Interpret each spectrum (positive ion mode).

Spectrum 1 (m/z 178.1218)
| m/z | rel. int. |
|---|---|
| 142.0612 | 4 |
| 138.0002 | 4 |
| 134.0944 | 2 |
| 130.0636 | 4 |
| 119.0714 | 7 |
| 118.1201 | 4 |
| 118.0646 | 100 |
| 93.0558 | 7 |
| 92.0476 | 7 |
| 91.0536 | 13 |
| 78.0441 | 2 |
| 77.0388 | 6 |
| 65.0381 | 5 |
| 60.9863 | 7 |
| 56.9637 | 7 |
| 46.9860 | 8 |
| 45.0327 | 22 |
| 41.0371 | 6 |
C11H16NO+; most likely C11H15NO as [M+H]+. No structure assigned. A better scan would help confirm this. RT = 0.6 min.
Peaks: 45.0327 = C2H5O+ loss of C9H11N; 65.0381 = C5H5+ loss of C6H11NO; 77.0388 = C6H5+ loss of C5H11NO; 91.0536 = C7H7+ loss of C4H9NO; 118.0646 = C8H8N+ loss of C3H8O

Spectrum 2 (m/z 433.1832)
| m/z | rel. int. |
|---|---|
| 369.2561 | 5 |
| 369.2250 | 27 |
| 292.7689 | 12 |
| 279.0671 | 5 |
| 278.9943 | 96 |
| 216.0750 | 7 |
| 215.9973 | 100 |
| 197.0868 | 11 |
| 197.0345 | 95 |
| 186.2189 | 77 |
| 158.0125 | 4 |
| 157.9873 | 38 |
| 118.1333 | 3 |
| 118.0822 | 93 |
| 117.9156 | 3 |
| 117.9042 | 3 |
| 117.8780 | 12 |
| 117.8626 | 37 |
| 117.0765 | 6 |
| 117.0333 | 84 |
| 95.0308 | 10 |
Best ion formula, uncertain: C21H30NaO8+. A better scan would help confirm this. Much of the strong signal is not assigned to this ion. RT = 1.7 min

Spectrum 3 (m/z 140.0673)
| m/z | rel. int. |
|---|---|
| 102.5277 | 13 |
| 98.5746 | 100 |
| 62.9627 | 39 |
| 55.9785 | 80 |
Best ion formula, uncertain: C5H11NNaO2+. A better scan would help confirm this. Much of the strong signal is not assigned to this ion. RT = 3.3 min

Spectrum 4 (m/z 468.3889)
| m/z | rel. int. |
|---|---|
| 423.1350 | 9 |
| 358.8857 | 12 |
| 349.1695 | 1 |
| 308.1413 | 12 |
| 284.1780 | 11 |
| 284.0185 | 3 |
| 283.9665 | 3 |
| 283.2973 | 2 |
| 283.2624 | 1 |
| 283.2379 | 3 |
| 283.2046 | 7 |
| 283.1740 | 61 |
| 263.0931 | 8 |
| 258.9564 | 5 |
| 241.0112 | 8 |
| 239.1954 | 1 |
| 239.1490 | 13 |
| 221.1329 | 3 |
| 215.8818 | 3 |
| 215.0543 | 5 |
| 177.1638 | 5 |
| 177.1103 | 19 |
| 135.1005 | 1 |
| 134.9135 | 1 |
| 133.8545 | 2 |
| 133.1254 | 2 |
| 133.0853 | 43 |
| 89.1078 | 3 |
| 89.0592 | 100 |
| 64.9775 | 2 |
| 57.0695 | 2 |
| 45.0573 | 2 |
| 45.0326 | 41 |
C24H54NO7+; most likely C24H50O7 as [M+NH4]+. No structure assigned. Class: Organooxygen compounds. RT = 3.5 min.
Ranked candidates for C24H50O7 [M+NH4]+: Hexaethylene glycol monododecyl ether, CCCCCCCCCCCCOCCOCCOCCOCCOCCOCCO: 14%; CCCCCCCCCCC(C)OCCOCCOCCOCCOCCOCCO (in silico): 10%; CC(C)CC(C)CC(CC(C)C)OCCOCCOCCOCCOCCOCCO: 5%; none of these: 71%
Peaks: 45.0326 = C2H5O+; 177.1638 = C13H21+; 239.1490 = C10H23O6+; 283.1740 = C12H27O7+ loss of C12H27N

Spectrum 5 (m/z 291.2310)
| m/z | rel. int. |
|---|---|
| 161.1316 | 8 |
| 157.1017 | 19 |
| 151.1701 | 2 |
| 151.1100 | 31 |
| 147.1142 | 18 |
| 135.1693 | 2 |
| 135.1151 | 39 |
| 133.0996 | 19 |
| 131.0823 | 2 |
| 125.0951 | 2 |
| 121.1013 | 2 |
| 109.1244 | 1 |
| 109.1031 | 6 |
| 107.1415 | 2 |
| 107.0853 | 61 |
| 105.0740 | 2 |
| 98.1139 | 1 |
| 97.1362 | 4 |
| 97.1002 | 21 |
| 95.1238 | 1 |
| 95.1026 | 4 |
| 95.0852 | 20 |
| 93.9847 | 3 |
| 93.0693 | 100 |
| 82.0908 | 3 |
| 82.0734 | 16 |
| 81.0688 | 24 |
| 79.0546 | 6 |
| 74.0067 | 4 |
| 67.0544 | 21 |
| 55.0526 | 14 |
C19H31O2+; most likely C19H30O2 as [M+H]+. No structure assigned. RT = 3.7 min.
Ranked candidates for C19H30O2 [M+H]+: androst-5-en-3beta,17beta-diol, CC12CCC(O)CC1=CCC1C2CCC2(C)C(O)CCC12: 14%; none of these: 86%
Peaks: 67.0544 = C5H7+; 79.0546 = C6H7+; 81.0688 = C6H9+; 93.0693 = C7H9+ loss of C12H22O2; 95.0852 = C7H11+ loss of C12H20O2; 97.1002 = C7H13+ loss of C12H18O2; 107.0853 = C8H11+ loss of C11H20O2; 133.0996 = C10H13+ loss of C9H18O2; 157.1017 = C12H13+ loss of C7H18O2; 161.1316 = C12H17+ loss of C7H14O2

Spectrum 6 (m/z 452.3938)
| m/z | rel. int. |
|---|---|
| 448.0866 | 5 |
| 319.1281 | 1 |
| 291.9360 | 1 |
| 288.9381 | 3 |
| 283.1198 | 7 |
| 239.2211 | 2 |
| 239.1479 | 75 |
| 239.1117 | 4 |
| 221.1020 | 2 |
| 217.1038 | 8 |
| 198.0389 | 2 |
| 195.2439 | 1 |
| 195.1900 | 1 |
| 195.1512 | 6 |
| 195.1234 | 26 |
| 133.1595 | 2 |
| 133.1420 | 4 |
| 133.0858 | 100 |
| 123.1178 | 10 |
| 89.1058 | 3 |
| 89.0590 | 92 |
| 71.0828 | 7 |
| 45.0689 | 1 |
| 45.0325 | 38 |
Likely CCCCCCCCCCCCCCOCCOCCOCCOCCOCCO or a close isomer (C24H50O6, [M+NH4]+). RT = 4.5 min.
Ranked candidates for C24H50O6 [M+NH4]+: CCCCCCCCCCCCCCOCCOCCOCCOCCOCCO: 72%; none of these: 28%
Peaks: 45.0325 = C2H5O+; 195.1234 = C8H19O5+; 239.1479 = C10H23O6+

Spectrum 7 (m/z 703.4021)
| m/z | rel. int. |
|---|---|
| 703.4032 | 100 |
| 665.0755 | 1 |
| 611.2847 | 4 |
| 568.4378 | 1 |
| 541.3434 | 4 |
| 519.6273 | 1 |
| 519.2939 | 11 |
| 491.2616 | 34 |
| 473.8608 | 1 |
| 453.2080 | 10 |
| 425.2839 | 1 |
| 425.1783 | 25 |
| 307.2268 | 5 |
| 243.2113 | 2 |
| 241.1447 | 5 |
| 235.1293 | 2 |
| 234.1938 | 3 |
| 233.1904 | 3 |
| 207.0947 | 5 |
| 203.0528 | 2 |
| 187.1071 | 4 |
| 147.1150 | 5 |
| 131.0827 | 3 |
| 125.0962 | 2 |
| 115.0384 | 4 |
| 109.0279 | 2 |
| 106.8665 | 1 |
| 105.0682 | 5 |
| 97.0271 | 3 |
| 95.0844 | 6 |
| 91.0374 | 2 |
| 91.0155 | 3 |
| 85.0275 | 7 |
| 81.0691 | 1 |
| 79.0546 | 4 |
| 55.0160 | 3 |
Best ion formula, uncertain: C37H60NaO11+. RT = 6.0 min.
Peaks: 55.0160 = CH4NaO+; 79.0546 = C6H7+; 85.0275 = C4H5O2+; 91.0155 = C4H4NaO+; 95.0844 = C7H11+; 97.0271 = C5H5O2+; 109.0279 = C6H5O2+; 115.0384 = C5H7O3+; 125.0962 = C8H13O+; 203.0528 = C6H12NaO6+; 233.1904 = C16H25O+; 235.1293 = C12H20NaO3+; 243.2113 = C18H27+; 307.2268 = C19H31O3+; 703.4032 = C37H60NaO11+ (precursor)

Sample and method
Sample origin: Thapsia garganica
Preparation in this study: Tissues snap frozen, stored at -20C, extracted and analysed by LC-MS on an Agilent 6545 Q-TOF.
Dataset: Thapsia Chemical Defense
Keywords: Thapsia, Chemical defense, Thapsigargin, Nortrilobolide
Repository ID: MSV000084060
